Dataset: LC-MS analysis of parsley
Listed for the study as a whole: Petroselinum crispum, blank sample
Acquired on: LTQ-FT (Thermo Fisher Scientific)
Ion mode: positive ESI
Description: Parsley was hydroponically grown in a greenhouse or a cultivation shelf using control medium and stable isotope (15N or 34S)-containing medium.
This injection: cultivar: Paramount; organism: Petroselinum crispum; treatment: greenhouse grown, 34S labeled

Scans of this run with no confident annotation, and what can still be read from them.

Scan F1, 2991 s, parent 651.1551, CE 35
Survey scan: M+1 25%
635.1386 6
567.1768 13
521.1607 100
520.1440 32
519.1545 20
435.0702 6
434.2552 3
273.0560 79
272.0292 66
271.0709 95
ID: Composition C29H31O17+; not identified further. A better scan would help confirm this.

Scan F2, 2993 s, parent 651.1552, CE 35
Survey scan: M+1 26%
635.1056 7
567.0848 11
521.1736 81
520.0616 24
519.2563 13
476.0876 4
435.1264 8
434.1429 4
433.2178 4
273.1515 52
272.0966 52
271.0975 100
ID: Composition C29H31O17+; not identified further. A better scan would help confirm this. Much of the strong signal is not assigned to this ion.

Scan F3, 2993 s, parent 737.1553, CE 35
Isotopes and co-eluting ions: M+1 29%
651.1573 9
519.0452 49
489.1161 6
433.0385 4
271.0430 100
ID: Tentative composition C32H33O20+. A better scan would help confirm this.

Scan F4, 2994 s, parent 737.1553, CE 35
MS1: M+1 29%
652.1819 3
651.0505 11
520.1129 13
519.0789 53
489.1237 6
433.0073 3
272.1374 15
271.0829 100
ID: Tentative composition C32H33O20+. A better scan would help confirm this.

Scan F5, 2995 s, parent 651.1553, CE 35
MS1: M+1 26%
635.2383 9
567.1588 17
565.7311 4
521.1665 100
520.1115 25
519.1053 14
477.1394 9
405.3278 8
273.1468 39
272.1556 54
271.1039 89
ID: Composition C29H31O17+; not identified further. A better scan would help confirm this.

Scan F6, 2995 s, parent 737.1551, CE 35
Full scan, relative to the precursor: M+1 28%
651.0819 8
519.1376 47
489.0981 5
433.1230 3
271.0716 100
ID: Tentative composition C32H33O20+. A better scan would help confirm this. Much of the strong signal is not assigned to this ion.

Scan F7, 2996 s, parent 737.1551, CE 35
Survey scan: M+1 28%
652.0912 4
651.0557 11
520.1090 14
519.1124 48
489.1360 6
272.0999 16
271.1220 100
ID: Tentative composition C32H33O20+. A better scan would help confirm this. Much of the strong signal is not assigned to this ion.

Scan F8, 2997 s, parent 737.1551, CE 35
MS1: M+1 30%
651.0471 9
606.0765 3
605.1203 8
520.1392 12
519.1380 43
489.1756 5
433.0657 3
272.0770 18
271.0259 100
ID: Tentative composition C32H33O20+. A better scan would help confirm this.

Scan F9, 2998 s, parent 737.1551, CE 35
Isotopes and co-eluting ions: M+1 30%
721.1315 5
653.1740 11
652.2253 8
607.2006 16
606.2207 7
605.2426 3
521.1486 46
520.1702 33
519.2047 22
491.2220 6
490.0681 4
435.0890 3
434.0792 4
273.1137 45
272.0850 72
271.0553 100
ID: Tentative composition C32H33O20+. A better scan would help confirm this.

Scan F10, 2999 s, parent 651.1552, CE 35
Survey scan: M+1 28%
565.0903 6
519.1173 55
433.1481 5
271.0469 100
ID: Composition C29H31O17+; not identified further. A better scan would help confirm this.

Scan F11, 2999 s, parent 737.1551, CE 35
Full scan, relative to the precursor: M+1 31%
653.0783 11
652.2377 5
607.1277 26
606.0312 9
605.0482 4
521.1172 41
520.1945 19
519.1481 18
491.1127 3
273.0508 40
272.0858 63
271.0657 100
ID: Tentative composition C32H33O20+. A better scan would help confirm this.

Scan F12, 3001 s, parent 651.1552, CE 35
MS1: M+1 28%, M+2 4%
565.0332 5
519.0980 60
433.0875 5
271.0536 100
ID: Likely formula C29H30O17 ([M+H]+, ion C29H31O17+). A better scan would help confirm this. (p = 0.77).
Annotated peaks: 519.0980 = C20H23O16+

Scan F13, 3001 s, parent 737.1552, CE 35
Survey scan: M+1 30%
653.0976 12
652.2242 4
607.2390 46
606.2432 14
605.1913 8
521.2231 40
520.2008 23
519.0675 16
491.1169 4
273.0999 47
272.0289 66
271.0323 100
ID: Tentative composition C32H33O20+. A better scan would help confirm this. Much of the strong signal is not assigned to this ion.

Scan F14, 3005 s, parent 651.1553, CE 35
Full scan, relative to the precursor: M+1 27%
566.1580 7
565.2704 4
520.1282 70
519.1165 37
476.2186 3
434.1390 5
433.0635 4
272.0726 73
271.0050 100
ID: Composition C29H31O17+; not identified further. A better scan would help confirm this.

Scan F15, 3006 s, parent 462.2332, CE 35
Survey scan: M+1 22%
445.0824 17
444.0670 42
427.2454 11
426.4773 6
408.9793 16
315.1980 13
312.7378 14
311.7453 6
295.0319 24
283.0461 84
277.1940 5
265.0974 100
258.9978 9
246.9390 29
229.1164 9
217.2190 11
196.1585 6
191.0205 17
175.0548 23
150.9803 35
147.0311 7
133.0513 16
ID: Tentative composition C21H36NO10+. A better scan would help confirm this. Much of the strong signal is not assigned to this ion.

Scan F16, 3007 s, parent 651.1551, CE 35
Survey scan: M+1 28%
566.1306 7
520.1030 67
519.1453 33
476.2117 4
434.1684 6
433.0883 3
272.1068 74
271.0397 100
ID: Composition C29H31O17+; not identified further. A better scan would help confirm this.

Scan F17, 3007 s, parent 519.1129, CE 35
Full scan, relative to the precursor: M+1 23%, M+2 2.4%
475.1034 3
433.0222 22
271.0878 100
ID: Composition C24H23O13+; not identified further. A better scan would help confirm this. Much of the strong signal is not assigned to this ion.

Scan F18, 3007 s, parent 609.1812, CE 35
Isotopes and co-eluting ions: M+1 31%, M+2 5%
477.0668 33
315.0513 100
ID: Tentative composition C28H33O15+. (p = 0.87).
Annotated peaks: 477.0668 = C21H17O13+; 315.0513 = C16H11O7+

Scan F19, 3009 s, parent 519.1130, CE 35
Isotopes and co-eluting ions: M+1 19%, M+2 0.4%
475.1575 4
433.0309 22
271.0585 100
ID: Composition C24H23O13+; not identified further. A better scan would help confirm this.

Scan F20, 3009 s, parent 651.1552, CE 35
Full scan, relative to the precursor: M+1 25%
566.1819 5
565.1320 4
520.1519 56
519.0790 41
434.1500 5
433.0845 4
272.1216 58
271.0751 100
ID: Likely formula C29H30O17 ([M+H]+, ion C29H31O17+). A better scan would help confirm this. (p = 0.77).
Annotated peaks: 519.0790 = C23H19O14+; 271.0751 = C19H11O2+

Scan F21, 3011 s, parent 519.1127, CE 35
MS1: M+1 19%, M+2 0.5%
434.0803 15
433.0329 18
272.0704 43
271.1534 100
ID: Tentative composition C24H23O13+. A better scan would help confirm this.

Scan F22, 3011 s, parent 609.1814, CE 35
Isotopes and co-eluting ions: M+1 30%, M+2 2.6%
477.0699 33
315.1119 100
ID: Tentative composition C28H33O15+. A better scan would help confirm this. Much of the strong signal is not assigned to this ion.
